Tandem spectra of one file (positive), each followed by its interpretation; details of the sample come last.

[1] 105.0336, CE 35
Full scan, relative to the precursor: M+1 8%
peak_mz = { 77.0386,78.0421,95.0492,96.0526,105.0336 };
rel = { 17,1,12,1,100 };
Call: The ion is C7H5O+. A better scan would help confirm this. Retention time: 5.0 min.
Fragment ions: 105.0336: C7H5O+ precursor | 77.0386: C6H5+

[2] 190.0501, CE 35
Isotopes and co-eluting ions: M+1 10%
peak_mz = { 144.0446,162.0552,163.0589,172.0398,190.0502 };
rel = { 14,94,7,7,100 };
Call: [M+H]+ of C10H7NO3, probably Kynurenic acid, O=C(O)c1cc(=O)c2ccccc2[nH]1. Class: Quinolines and derivatives. Retention time: 5.0 min.
Fragment ions: 190.0502: C10H8NO3+ precursor | 172.0398: C10H6NO2+ | 162.0552: C9H8NO2+ | 144.0446: C9H6NO+
Ranked candidates for C10H7NO3 [M+H]+: Kynurenic acid, O=C(O)c1cc(=O)c2ccccc2[nH]1 (78%) | 8-hydroxy-2-quinolinecarboxylic acid, O=C(O)c1ccc2cccc(O)c2n1 (5%) | other (17%)

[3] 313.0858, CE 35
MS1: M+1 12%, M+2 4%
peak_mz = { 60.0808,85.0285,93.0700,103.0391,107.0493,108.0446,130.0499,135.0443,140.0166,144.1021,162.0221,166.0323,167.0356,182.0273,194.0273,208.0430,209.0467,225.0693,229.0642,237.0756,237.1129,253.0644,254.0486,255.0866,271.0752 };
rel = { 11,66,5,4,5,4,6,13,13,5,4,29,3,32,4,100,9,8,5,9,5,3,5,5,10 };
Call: [M+H]+ of C13H16N2O5S; best candidate, uncertain: Acetaminophen mercapturate, CC(=O)Nc1ccc(O)c(SCC(NC(C)=O)C(=O)O)c1. Class: Carboxylic acids and derivatives. Retention time: 5.0 min.
Fragment ions: 271.0752: C11H15N2O4S+ | 254.0486: C11H12NO4S+ | 237.1129: C13H17O4+ | 237.0756: C12H13O5+ | 229.0642: C9H13N2O3S+ | 225.0693: C10H13N2O2S+ | 208.0430: C10H10NO2S+ | 182.0273: C8H8NO2S+ | 166.0323: C8H8NOS+ | 162.0221: C5H8NO3S+ | 144.1021: C7H14NO2+ | 140.0166: C6H6NOS+ | 135.0443: C8H7O2+ | 130.0499: C5H8NO3+ | 107.0493: C7H7O+ | 103.0391: C4H7O3+ | 93.0700: C7H9+ | 85.0285: C4H5O2+ | 60.0808: C3H10N+
Ranked candidates for C13H16N2O5S [M+H]+: Acetaminophen mercapturate, CC(=O)Nc1ccc(O)c(SCC(NC(C)=O)C(=O)O)c1 (59%) | other (41%)

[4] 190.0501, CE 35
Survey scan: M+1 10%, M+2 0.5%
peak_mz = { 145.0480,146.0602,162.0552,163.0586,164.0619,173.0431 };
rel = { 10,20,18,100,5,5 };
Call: Ion C10H8NO3+, likely [M+H]+ of C10H7NO3; structure open. Much of the strong signal is not assigned to this ion. Retention time: 5.0 min.

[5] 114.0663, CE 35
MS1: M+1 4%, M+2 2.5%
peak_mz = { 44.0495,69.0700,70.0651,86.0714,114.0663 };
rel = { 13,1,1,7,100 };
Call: Ion C4H8N3O+, likely [M+H]+ of C4H7N3O; structure open. Retention time: 5.0 min.
Fragment ions: 114.0663: C4H8N3O+ precursor | 86.0714: C3H8N3+ | 44.0495: C2H6N+
Ranked candidates for C4H7N3O [M+H]+: Creatinine, Cn1cc(O)nc1N (13%) | other (87%)

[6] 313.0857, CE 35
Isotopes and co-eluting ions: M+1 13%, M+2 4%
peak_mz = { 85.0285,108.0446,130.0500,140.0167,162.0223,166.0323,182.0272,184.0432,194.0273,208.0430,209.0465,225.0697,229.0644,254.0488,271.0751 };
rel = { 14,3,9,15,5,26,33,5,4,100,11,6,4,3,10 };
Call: [M+H]+ of C13H16N2O5S, probably Acetaminophen mercapturate, CC(=O)Nc1ccc(O)c(SCC(NC(C)=O)C(=O)O)c1. Class: Carboxylic acids and derivatives. Retention time: 5.0 min.
Fragment ions: 271.0751: C11H15N2O4S+ | 229.0644: C9H13N2O3S+ | 225.0697: C10H13N2O2S+ | 208.0430: C10H10NO2S+ | 194.0273: C9H8NO2S+ | 184.0432: C8H10NO2S+ (*Sc1cc(NC(C)=O)ccc1O) | 182.0272: C8H8NO2S+ (*Sc1cc(NC(C)=O)ccc1O) | 166.0323: C8H8NOS+ | 162.0223: C5H8NO3S+ (*SCC(NC(C)=O)C(=O)O) | 140.0167: C6H6NOS+ | 130.0500: C5H8NO3+ (*CC(NC(C)=O)C(=O)O) | 85.0285: C4H5O2+
Ranked candidates for C13H16N2O5S [M+H]+: Acetaminophen mercapturate, CC(=O)Nc1ccc(O)c(SCC(NC(C)=O)C(=O)O)c1 (74%) | other (26%)

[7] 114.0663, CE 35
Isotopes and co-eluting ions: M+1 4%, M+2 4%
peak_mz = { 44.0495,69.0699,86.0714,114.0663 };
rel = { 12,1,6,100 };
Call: Ion C4H8N3O+, likely [M+H]+ of C4H7N3O; structure open. Retention time: 5.0 min.
Fragment ions: 114.0663: C4H8N3O+ precursor | 86.0714: C3H8N3+ | 44.0495: C2H6N+
Ranked candidates for C4H7N3O [M+H]+: Creatinine, CN1CC(=O)NC1=N (30%) | other (70%)

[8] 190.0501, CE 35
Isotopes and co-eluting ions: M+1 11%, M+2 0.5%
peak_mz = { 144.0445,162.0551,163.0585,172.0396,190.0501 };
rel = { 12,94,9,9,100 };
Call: [M+H]+ of C10H7NO3, probably Kynurenic acid, O=C(O)c1cc(=O)c2ccccc2[nH]1. Class: Quinolines and derivatives. Retention time: 5.0 min.
Fragment ions: 190.0501: C10H8NO3+ precursor | 172.0396: C10H6NO2+ | 162.0551: C9H8NO2+ | 144.0445: C9H6NO+
Ranked candidates for C10H7NO3 [M+H]+: Kynurenic acid, O=C(O)c1cc(=O)c2ccccc2[nH]1 (78%) | 8-hydroxy-2-quinolinecarboxylic acid, O=C(O)c1ccc2cccc(O)c2n1 (5%) | other (17%)

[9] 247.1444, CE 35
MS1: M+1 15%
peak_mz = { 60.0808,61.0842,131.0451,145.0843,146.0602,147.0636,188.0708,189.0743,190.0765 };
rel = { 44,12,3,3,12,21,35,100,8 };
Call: The ion is C14H19N2O2+. Much of the strong signal is not assigned to this ion. Retention time: 5.0 min.

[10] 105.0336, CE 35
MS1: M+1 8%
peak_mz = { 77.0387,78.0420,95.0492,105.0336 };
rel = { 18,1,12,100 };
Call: The ion is C7H5O+. A better scan would help confirm this. Retention time: 5.0 min.
Fragment ions: 105.0336: C7H5O+ precursor | 77.0387: C6H5+

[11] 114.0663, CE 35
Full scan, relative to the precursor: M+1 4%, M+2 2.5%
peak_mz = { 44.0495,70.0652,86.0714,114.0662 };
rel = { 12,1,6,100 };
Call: Ion C4H8N3O+, likely [M+H]+ of C4H7N3O; structure open. Retention time: 5.0 min.
Fragment ions: 114.0662: C4H8N3O+ precursor | 86.0714: C3H8N3+ | 44.0495: C2H6N+
Ranked candidates for C4H7N3O [M+H]+: Creatinine, CN1CC(=O)NC1=N (36%) | other (64%)

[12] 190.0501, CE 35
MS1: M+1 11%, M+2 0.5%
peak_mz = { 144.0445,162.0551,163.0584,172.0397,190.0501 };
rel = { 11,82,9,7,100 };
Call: [M+H]+ of C10H7NO3, probably Kynurenic acid, O=C(O)c1cc(=O)c2ccccc2[nH]1. Class: Quinolines and derivatives. Retention time: 5.0 min.
Fragment ions: 190.0501: C10H8NO3+ precursor | 172.0397: C10H6NO2+ | 162.0551: C9H8NO2+ | 144.0445: C9H6NO+
Ranked candidates for C10H7NO3 [M+H]+: Kynurenic acid, O=C(O)c1cc(=O)c2ccccc2[nH]1 (78%) | 8-hydroxy-2-quinolinecarboxylic acid, O=C(O)c1ccc2cccc(O)c2n1 (5%) | other (17%)

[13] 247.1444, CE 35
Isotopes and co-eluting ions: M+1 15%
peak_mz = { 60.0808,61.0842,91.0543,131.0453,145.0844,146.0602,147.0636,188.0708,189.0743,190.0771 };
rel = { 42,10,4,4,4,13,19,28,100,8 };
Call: The ion is C14H19N2O2+. Much of the strong signal is not assigned to this ion. Retention time: 5.0 min.

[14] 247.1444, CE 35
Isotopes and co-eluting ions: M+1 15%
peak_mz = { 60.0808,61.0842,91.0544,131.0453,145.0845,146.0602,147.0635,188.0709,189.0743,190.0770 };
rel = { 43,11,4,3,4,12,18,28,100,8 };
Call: The ion is C14H19N2O2+. Much of the strong signal is not assigned to this ion. Retention time: 5.0 min.

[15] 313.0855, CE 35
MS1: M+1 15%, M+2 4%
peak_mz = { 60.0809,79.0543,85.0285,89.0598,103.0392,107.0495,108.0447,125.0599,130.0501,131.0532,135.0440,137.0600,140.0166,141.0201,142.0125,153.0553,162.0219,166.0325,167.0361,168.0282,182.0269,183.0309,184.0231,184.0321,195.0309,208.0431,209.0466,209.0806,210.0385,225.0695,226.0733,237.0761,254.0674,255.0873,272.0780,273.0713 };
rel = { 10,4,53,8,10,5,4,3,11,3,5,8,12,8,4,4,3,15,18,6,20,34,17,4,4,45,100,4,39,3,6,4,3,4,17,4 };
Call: [M+H]+ of C13H16N2O5S, probably Acetaminophen mercapturate, CC(=O)Nc1ccc(O)c(SCC(NC(C)=O)C(=O)O)c1. Class: Carboxylic acids and derivatives. Retention time: 5.0 min.
Fragment ions: 209.0806: C11H13O4+ | 209.0466: C13H7NO2+• | 208.0431: C10H10NO2S+ | 182.0269: C8H8NO2S+ (*Sc1cc(NC(C)=O)ccc1O) | 166.0325: C8H8NOS+ | 153.0553: C8H9O3+ | 140.0166: C6H6NOS+ | 137.0600: C8H9O2+ | 135.0440: C8H7O2+ | 130.0501: C5H8NO3+ (*CC(NC(C)=O)C(=O)O) | 108.0447: C6H6NO+ | 107.0495: C7H7O+ | 103.0392: C4H7O3+ | 89.0598: C4H9O2+ | 85.0285: C4H5O2+ | 60.0809: C3H10N+
Ranked candidates for C13H16N2O5S [M+H]+: Acetaminophen mercapturate, CC(=O)Nc1ccc(O)c(SCC(NC(C)=O)C(=O)O)c1 (70%) | other (30%)

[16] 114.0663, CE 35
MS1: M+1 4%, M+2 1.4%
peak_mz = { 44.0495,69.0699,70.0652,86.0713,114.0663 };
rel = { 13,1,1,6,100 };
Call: Ion C4H8N3O+, likely [M+H]+ of C4H7N3O; structure open. Retention time: 5.0 min.
Fragment ions: 114.0663: C4H8N3O+ precursor | 86.0713: C3H8N3+ | 44.0495: C2H6N+
Ranked candidates for C4H7N3O [M+H]+: Creatinine, Cn1cc(O)nc1N (21%) | other (79%)

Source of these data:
Acquired on: Thermo Orbitrap Exploris 480
Run type: pooled QC
This injection: material: Urine; sample source: Solvent Mixture; chromatography: Reversed phase; ACQUITY UPLC HSS C18 (100 x 2.1mm,1.8um)
Data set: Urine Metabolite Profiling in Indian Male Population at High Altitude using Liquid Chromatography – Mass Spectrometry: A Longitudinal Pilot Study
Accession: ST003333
